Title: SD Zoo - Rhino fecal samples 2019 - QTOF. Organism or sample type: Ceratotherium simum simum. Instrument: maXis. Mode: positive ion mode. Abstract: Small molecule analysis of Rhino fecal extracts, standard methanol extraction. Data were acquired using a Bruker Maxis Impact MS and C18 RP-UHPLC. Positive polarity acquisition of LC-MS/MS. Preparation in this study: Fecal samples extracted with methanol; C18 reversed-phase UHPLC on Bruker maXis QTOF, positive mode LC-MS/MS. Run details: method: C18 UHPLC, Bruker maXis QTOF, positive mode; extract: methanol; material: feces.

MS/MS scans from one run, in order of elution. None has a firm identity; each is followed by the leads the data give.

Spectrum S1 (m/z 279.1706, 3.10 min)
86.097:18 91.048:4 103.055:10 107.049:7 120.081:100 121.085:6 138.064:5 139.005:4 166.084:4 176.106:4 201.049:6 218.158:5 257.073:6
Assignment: [M+H]+ of C15H22N2O3; a weak lead is 2-[[(2S)-2-amino-3-phenylpropanoyl]amino]hexanoic acid, CCCCC(NC(=O)C(N)Cc1ccccc1)C(=O)O or something close to it. Class: Carboxylic acids and derivatives. A better scan would help confirm this. Confidence 0.52.
Peak assignments: 86.097 C5H12N+ (C10H11NO3 lost); 107.049 C7H7O+ (C8H16N2O2 lost); 120.081 C8H10N+ (C7H13NO3 lost); 176.106 C11H14NO+ (C4H9NO2 lost)

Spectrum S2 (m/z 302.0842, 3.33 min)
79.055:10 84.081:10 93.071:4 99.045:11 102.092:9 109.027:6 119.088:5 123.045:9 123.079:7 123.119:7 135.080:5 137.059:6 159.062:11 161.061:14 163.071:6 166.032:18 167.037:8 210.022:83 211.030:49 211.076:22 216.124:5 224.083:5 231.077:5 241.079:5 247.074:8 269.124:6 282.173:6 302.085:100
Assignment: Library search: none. No formula scored well. Small ions: 123.045 C7H7O2+, 102.092 C5H12NO+, 93.071 C7H9+, 84.081 C5H10N+, 79.055 C6H7+.

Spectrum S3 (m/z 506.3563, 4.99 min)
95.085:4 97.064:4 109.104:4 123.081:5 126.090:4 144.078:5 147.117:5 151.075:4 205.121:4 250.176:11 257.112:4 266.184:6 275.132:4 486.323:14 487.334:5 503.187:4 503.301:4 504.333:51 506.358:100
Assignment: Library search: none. No formula scored well. Small ions: 147.117 C11H15+, 123.081 C8H11O+, 95.085 C7H11+.

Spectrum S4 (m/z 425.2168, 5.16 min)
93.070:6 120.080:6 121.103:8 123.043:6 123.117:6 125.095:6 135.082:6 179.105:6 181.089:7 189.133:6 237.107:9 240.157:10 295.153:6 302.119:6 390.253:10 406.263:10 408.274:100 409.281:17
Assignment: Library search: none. No formula scored well. Small ions: 123.117 C9H15+, 93.070 C7H9+.

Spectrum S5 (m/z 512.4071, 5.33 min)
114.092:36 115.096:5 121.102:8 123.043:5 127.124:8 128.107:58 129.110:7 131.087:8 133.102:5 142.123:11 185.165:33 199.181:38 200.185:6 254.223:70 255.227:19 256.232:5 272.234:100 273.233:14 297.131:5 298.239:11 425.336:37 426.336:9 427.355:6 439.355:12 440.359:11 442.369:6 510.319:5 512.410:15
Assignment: C28H54N3O5+; most likely C28H53N3O5 as [M+H]+. No structure assigned. Class: Fatty Acyls. Confidence 0.80.
Peak assignments: 114.092 C6H12NO+; 121.102 C9H13+; 127.124 C7H15N2+; 128.107 C7H14NO+; 133.102 C10H13+; 142.123 C8H16NO+; 185.165 C10H21N2O+; 199.181 C11H23N2O+; 254.223 C14H28N3O+; 272.234 C14H30N3O2+; 273.233 C18H29N2+; 298.239 C17H32NO3+; 425.336 C24H45N2O4+ (C4H9NO lost); 427.355 C24H47N2O4+ (C4H7NO lost); 439.355 C25H47N2O4+ (C3H7NO lost); 512.410 C28H54N3O5+ precursor

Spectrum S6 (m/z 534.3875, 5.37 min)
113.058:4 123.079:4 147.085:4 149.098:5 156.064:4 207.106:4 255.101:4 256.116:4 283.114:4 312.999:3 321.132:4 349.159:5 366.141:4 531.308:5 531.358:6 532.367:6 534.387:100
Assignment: Tentative composition C28H53N3NaO5+. This ion alone may not settle the call.

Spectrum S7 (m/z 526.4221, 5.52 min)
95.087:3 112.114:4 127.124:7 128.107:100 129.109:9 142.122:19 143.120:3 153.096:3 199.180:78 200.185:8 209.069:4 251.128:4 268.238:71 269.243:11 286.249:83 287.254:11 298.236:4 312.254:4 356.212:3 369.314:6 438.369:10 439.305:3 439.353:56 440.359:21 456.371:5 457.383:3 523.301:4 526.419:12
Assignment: C29H56N3O5+; most likely C29H55N3O5 as [M+H]+. No structure assigned. Class: Fatty Acyls. Confidence 0.85.
Peak assignments: 127.124 C7H15N2+; 128.107 C7H14NO+; 142.122 C8H16NO+; 199.180 C11H23N2O+; 251.128 C14H19O4+; 268.238 C15H30N3O+; 286.249 C15H32N3O2+; 369.314 C26H41O+ (C3H15N3O4 lost); 438.369 C25H48N3O3+ (C4H8O2 lost); 439.353 C25H47N2O4+ (C4H9NO lost); 526.419 C29H56N3O5+ precursor

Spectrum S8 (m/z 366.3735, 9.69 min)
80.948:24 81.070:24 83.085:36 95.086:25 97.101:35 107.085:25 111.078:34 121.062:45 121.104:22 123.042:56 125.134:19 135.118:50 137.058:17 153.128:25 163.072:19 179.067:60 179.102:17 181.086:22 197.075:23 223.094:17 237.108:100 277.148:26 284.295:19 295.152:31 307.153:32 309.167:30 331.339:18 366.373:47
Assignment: Tentative composition C24H48NO+. A better scan would help confirm this. Much of the strong signal is not assigned to this ion.
